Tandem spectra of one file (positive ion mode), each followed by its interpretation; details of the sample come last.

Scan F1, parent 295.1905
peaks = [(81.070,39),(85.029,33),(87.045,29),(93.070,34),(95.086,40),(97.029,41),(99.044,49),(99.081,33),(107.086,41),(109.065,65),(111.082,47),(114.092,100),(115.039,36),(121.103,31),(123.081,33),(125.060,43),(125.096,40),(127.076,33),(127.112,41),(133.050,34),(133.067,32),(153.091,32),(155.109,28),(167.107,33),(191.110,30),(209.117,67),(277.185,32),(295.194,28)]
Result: Likely formula C17H26O4 ([M+H]+, ion C17H27O4+). (p = 0.90). It comes off at 3.3 min.
Peak formulas, by exact mass: 81.070: C6H9+; 85.029: C4H5O2+; 87.045: C4H7O2+; 93.070: C7H9+; 95.086: C7H11+; 97.029: C5H5O2+; 99.044: C5H7O2+; 99.081: C6H11O+; 107.086: C8H11+; 109.065: C7H9O+; 115.039: C5H7O3+; 125.060: C7H9O2+; 127.076: C7H11O2+; 127.112: C8H15O+; 133.050: C5H9O4+; 153.091: C9H13O2+; 167.107: C10H15O2+; 209.117: C12H17O3+ (C5H10O lost); 295.194: precursor

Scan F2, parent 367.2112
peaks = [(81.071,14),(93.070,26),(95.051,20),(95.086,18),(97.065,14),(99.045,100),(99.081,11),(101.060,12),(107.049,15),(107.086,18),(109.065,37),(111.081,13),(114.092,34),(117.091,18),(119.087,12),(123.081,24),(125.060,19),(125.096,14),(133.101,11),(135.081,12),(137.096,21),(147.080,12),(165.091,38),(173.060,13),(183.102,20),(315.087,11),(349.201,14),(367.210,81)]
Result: Ion formula probably C20H31O6+. This scan alone may not settle the call. (p = 0.85). It comes off at 3.3 min.
Peak formulas, by exact mass: 81.071: C6H9+; 93.070: C7H9+; 95.086: C7H11+; 97.065: C6H9O+; 99.045: C5H7O2+; 99.081: C6H11O+; 101.060: C5H9O2+; 107.049: C7H7O+; 107.086: C8H11+; 109.065: C7H9O+; 111.081: C7H11O+; 117.091: C6H13O2+; 125.060: C7H9O2+; 133.101: C10H13+; 137.096: C9H13O+; 147.080: C10H11O+; 165.091: C10H13O2+; 173.060: C11H9O2+; 183.102: C10H15O3+; 349.201: C20H29O5+ (H2O lost); 367.210: precursor

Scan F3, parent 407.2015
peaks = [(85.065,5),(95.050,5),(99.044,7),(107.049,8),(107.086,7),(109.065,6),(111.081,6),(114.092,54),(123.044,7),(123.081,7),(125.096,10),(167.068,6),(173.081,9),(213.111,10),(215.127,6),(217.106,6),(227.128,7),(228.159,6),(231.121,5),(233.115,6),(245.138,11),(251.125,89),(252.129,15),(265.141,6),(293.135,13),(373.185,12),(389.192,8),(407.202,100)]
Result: Formula candidates: C17H31N2O9+, score 0.46. By mass alone: 114.092 C6H12NO+, 111.081 C7H11O+, 109.065 C7H9O+, 107.086 C8H11+, 107.049 C7H7O+, 99.044 C5H7O2+, 95.050 C6H7O+, 85.065 C5H9O+. It comes off at 3.3 min.

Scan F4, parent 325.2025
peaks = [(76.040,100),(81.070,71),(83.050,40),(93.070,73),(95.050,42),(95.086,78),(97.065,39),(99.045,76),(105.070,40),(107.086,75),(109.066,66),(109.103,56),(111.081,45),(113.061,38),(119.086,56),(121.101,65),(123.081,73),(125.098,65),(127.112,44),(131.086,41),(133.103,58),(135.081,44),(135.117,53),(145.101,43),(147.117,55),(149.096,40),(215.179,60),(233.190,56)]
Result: Likely formula C18H28O5 ([M+H]+, ion C18H29O5+). (p = 0.84). It comes off at 3.3 min.
Possible structures for C18H28O5 [M+H]+ (probability): Hymeglusin, CC(=CC(=O)O)C=C(C)CC(C)CCCCC1OC(=O)C1CO, p=0.09; CC12CC3OCCCC3OC1CC1OC3CCCOC3CC1O2, p=0.05; not listed, p=0.86
Peak formulas, by exact mass: 81.070: C6H9+; 83.050: C5H7O+; 93.070: C7H9+; 95.050: C6H7O+; 95.086: C7H11+; 97.065: C6H9O+; 99.045: C5H7O2+; 105.070: C8H9+; 107.086: C8H11+; 111.081: C7H11O+; 119.086: C9H11+; 121.101: C9H13+; 127.112: C8H15O+; 131.086: C10H11+; 135.117: C10H15+; 145.101: C11H13+; 147.117: C11H15+; 149.096: C10H13O+; 215.179: C16H23+; 233.190: C16H25O+ (C2H4O4 lost)

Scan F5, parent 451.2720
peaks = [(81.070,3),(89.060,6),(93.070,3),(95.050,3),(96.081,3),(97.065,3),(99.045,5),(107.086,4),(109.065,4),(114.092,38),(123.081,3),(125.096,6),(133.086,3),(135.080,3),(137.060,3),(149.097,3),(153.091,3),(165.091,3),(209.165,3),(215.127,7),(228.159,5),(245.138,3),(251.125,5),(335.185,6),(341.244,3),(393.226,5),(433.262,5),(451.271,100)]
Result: Precursor loses H2O to 433.262. By mass alone: 149.097 C10H13O+, 133.086 C6H13O3+, 114.092 C6H12NO+, 109.065 C7H9O+, 107.086 C8H11+, 99.045 C5H7O2+, 97.065 C6H9O+, 96.081 C6H10N+, 95.050 C6H7O+, 93.070 C7H9+, 89.060 C4H9O2+, 81.070 C6H9+. It comes off at 3.4 min.

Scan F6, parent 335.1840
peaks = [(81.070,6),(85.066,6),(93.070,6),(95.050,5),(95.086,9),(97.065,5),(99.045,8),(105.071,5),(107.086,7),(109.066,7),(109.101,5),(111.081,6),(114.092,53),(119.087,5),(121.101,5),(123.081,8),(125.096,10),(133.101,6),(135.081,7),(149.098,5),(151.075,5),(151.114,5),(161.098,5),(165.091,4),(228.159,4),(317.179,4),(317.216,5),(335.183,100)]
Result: Likely formula C17H28O5 ([M+Na]+, ion C17H28NaO5+). This scan alone may not settle the call. (p = 0.70). It comes off at 3.4 min.
Peak formulas, by exact mass: 81.070: C6H9+; 93.070: C7H9+; 95.050: C6H7O+; 95.086: C7H11+; 97.065: C6H9O+; 99.045: C5H7O2+; 107.086: C8H11+; 109.101: C8H13+; 111.081: C7H11O+; 121.101: C9H13+; 133.101: C10H13+; 151.075: C9H11O2+; 165.091: C10H13O2+; 335.183: precursor

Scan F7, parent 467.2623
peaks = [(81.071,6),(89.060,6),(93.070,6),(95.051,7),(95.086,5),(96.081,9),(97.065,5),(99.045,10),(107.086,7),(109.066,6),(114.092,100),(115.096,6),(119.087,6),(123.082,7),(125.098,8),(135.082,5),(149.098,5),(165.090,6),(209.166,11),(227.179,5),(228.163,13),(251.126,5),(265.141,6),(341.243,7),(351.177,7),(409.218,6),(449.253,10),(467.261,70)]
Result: Ion formula probably C23H40NaO8+. This scan alone may not settle the call. Much of the strong signal is not assigned to this ion. It comes off at 3.4 min.

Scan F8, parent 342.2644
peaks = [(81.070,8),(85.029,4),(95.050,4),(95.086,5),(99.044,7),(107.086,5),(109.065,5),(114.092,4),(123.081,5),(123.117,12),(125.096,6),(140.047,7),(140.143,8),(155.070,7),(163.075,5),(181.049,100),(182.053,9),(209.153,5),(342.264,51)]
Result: Ion formula probably C19H36NO4+. This scan alone may not settle the call. It comes off at 3.4 min.

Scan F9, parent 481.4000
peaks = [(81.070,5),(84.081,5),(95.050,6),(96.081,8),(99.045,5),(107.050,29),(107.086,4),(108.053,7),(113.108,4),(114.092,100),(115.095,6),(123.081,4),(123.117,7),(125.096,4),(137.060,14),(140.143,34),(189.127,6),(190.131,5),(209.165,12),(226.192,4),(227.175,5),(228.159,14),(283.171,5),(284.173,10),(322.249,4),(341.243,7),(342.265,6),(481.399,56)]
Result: Likely formula C28H52N2O4 ([M+H]+, ion C28H53N2O4+). Class: Fatty Acyls. This scan alone may not settle the call. (p = 0.86). It comes off at 3.4 min.
Possible structures for C28H52N2O4 [M+H]+ (probability): Bis(2,2,6,6-tetramethyl-4-piperidyl)sebacate, CC1(C)CC(OC(=O)CCCCCCCCC(=O)OC2CC(C)(C)NC(C)(C)C2)CC(C)(C)N1, p=0.13; CC1(C)CC(OC(=O)C(CCCCCCCC(=O)O)C2CC(C)(C)NC(C)(C)C2)CC(C)(C)N1, p=0.03; bis(2,2,4,6-tetramethylpiperidin-4-yl) decanedioate, CC1CC(C)(OC(=O)CCCCCCCCC(=O)OC2(C)CC(C)NC(C)(C)C2)CC(C)(C)N1, p=0.03; bis(2,2,6,6-tetramethylpiperidin-3-yl) decanedioate, CC1(C)CCC(OC(=O)CCCCCCCCC(=O)OC2CCC(C)(C)NC2(C)C)C(C)(C)N1, p=0.03; not listed, p=0.78
Peak formulas, by exact mass: 81.070: C6H9+; 84.081: C5H10N+; 95.050: C6H7O+; 96.081: C6H10N+; 99.045: C5H7O2+; 107.050: C7H7O+; 107.086: C8H11+; 113.108: C6H13N2+; 114.092: C6H12NO+; 123.117: C9H15+; 137.060: C8H9O2+; 140.143: C9H18N+; 189.127: C13H17O+; 209.165: C12H21N2O+; 227.175: C12H23N2O2+; 228.159: C12H22NO3+; 341.243: C18H33N2O4+; 342.265: C19H36NO4+; 481.399: precursor

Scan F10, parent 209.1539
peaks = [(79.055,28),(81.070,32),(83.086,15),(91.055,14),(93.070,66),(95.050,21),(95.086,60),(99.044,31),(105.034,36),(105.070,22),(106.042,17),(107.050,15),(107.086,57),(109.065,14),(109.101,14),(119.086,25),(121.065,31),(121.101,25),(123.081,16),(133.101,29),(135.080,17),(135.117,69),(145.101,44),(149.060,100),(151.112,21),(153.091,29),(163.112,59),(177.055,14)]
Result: Composition C13H21O2+; not identified further. (p = 1.00). It comes off at 3.4 min.
Peak formulas, by exact mass: 79.055: C6H7+; 81.070: C6H9+; 83.086: C6H11+; 91.055: C7H7+; 93.070: C7H9+; 95.050: C6H7O+; 95.086: C7H11+; 99.044: C5H7O2+; 105.034: C7H5O+; 105.070: C8H9+; 106.042: C7H6O+•; 107.050: C7H7O+; 107.086: C8H11+; 109.065: C7H9O+; 109.101: C8H13+; 119.086: C9H11+ (C4H10O2 lost); 121.065: C8H9O+ (C5H12O lost); 121.101: C9H13+ (C4H8O2 lost); 133.101: C10H13+ (C3H8O2 lost); 135.117: C10H15+ (C3H6O2 lost); 145.101: C11H13+ (C2H8O2 lost); 151.112: C10H15O+ (C3H6O lost); 153.091: C9H13O2+ (C4H8 lost); 163.112: C11H15O+ (C2H6O lost)

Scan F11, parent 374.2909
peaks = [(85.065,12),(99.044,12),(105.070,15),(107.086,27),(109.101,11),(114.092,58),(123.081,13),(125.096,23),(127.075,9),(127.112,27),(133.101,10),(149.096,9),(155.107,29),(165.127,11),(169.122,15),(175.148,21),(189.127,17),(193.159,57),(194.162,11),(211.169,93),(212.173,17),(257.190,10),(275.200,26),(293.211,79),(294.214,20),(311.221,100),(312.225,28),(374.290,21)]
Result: Ion formula probably C20H40NO5+. This scan alone may not settle the call. (p = 0.84). It comes off at 3.4 min.
Peak formulas, by exact mass: 85.065: C5H9O+; 99.044: C5H7O2+; 105.070: C8H9+; 107.086: C8H11+; 109.101: C8H13+; 127.075: C7H11O2+; 127.112: C8H15O+; 133.101: C10H13+; 149.096: C10H13O+; 155.107: C9H15O2+; 165.127: C11H17O+; 169.122: C10H17O2+; 175.148: C13H19+; 189.127: C13H17O+; 193.159: C13H21O+; 211.169: C13H23O2+; 257.190: C18H25O+; 275.200: C18H27O2+ (C2H13NO3 lost); 293.211: C18H29O3+ (C2H11NO2 lost); 311.221: C18H31O4+ (C2H9NO lost); 374.290: precursor

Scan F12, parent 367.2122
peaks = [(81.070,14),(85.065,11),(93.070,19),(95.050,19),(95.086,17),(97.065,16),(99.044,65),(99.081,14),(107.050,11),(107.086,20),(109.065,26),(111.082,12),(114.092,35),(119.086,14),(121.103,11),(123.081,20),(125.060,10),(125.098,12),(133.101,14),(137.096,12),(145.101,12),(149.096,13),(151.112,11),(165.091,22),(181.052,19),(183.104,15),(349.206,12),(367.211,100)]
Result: Composition C20H31O6+; not identified further. This scan alone may not settle the call. (p = 0.91). It comes off at 3.4 min.
Peak formulas, by exact mass: 81.070: C6H9+; 85.065: C5H9O+; 93.070: C7H9+; 95.050: C6H7O+; 95.086: C7H11+; 97.065: C6H9O+; 99.044: C5H7O2+; 99.081: C6H11O+; 107.050: C7H7O+; 107.086: C8H11+; 109.065: C7H9O+; 119.086: C9H11+; 125.060: C7H9O2+; 133.101: C10H13+; 137.096: C9H13O+; 145.101: C11H13+; 149.096: C10H13O+; 151.112: C10H15O+; 165.091: C10H13O2+; 367.211: precursor

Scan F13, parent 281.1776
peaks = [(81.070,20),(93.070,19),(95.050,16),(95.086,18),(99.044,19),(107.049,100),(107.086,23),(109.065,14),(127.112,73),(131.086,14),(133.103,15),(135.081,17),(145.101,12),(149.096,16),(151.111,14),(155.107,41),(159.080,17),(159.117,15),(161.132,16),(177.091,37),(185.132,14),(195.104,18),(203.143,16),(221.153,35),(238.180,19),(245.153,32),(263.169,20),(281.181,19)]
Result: Precursor loses H2O to 263.169. By mass alone: 161.132 C12H17+, 159.117 C12H15+, 145.101 C11H13+, 131.086 C10H11+, 107.086 C8H11+, 95.086 C7H11+, 93.070 C7H9+, 81.070 C6H9+. It comes off at 3.4 min.

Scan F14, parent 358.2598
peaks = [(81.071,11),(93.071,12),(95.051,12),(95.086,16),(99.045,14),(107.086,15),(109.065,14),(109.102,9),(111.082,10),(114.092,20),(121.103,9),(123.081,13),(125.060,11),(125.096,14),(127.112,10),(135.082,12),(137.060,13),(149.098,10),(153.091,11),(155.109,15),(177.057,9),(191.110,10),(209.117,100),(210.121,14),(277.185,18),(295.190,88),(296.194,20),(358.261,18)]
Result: Ion formula probably C19H36NO5+. (p = 0.64). It comes off at 3.5 min.
Peak formulas, by exact mass: 95.086: C7H11+; 99.045: C5H7O2+; 107.086: C8H11+; 109.065: C7H9O+; 109.102: C8H13+; 125.060: C7H9O2+; 127.112: C8H15O+; 137.060: C8H9O2+; 153.091: C9H13O2+; 295.190: C17H27O4+ (C2H9NO lost); 358.261: precursor

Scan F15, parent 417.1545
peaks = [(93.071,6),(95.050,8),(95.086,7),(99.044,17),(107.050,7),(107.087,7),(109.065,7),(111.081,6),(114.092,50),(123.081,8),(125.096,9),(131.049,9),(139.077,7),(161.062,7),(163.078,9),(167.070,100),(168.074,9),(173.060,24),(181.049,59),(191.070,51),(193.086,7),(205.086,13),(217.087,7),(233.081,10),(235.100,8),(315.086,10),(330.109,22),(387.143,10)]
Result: Composition C22H25O8+; not identified further. This scan alone may not settle the call. (p = 0.94). It comes off at 3.5 min.
Peak formulas, by exact mass: 95.050: C6H7O+; 95.086: C7H11+; 99.044: C5H7O2+; 107.050: C7H7O+; 109.065: C7H9O+; 111.081: C7H11O+; 131.049: C9H7O+; 167.070: C9H11O3+; 173.060: C11H9O2+; 181.049: C9H9O4+; 191.070: C11H11O3+; 193.086: C11H13O3+; 205.086: C12H13O3+; 217.087: C13H13O3+; 233.081: C13H13O4+; 315.086: C17H15O6+; 330.109: C18H18O6+•; 387.143: C21H23O7+ (CH2O lost)

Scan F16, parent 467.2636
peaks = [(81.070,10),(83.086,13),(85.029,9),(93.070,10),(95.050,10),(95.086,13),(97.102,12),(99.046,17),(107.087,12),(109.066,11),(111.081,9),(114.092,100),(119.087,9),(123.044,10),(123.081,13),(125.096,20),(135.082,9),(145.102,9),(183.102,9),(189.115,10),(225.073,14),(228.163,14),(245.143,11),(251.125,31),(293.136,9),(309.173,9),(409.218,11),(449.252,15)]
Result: By mass alone: 145.102 C11H13+, 114.092 C6H12NO+, 111.081 C7H11O+, 97.102 C7H13+, 95.086 C7H11+, 95.050 C6H7O+, 93.070 C7H9+, 85.029 C4H5O2+, 83.086 C6H11+, 81.070 C6H9+. It comes off at 3.5 min.

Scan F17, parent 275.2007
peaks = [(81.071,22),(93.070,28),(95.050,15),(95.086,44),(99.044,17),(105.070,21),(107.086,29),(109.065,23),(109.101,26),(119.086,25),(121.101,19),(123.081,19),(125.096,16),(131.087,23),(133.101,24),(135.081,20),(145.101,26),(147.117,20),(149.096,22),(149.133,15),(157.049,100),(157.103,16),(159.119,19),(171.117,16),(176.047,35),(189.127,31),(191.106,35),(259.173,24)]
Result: Composition C18H27O2+; not identified further. (p = 1.00). It comes off at 3.5 min.
Peak formulas, by exact mass: 93.070: C7H9+; 95.050: C6H7O+; 95.086: C7H11+; 99.044: C5H7O2+; 105.070: C8H9+; 107.086: C8H11+; 109.065: C7H9O+; 109.101: C8H13+; 119.086: C9H11+; 121.101: C9H13+; 133.101: C10H13+; 145.101: C11H13+; 147.117: C11H15+; 149.096: C10H13O+; 149.133: C11H17+; 171.117: C13H15+; 189.127: C13H17O+ (C5H10O lost); 191.106: C12H15O2+ (C6H12 lost)

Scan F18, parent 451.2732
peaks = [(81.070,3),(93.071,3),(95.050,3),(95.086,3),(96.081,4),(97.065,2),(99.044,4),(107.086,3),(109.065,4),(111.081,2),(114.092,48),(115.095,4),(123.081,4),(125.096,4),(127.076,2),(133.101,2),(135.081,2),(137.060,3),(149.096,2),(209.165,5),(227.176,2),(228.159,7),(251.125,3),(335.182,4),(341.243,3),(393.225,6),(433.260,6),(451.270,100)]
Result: By mass alone: 114.092 C6H12NO+, 109.065 C7H9O+, 107.086 C8H11+, 99.044 C5H7O2+, 96.081 C6H10N+, 95.086 C7H11+, 95.050 C6H7O+, 93.071 C7H9+, 81.070 C6H9+. It comes off at 3.5 min.

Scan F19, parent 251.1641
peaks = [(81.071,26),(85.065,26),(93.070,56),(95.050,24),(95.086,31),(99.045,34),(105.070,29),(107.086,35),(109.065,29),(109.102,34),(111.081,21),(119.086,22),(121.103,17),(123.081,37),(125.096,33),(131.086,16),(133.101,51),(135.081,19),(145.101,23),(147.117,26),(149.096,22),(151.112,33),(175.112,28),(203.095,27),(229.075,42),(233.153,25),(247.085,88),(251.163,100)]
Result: Precursor loses H2O to 233.153. By mass alone: 149.096 C10H13O+, 147.117 C11H15+, 145.101 C11H13+, 133.101 C10H13+, 131.086 C10H11+, 119.086 C9H11+, 111.081 C7H11O+, 109.102 C8H13+, 109.065 C7H9O+, 107.086 C8H11+, 105.070 C8H9+, 99.045 C5H7O2+, 95.086 C7H11+, 95.050 C6H7O+, 93.070 C7H9+, 85.065 C5H9O+, 81.071 C6H9+. It comes off at 3.5 min.

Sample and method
Listed for the study as a whole: Homo sapiens, environmental samples
Mass spectrometer: Orbitrap (Q-Exactive)
Preparation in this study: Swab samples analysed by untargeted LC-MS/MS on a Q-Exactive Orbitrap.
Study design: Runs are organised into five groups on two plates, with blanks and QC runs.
Material: swab
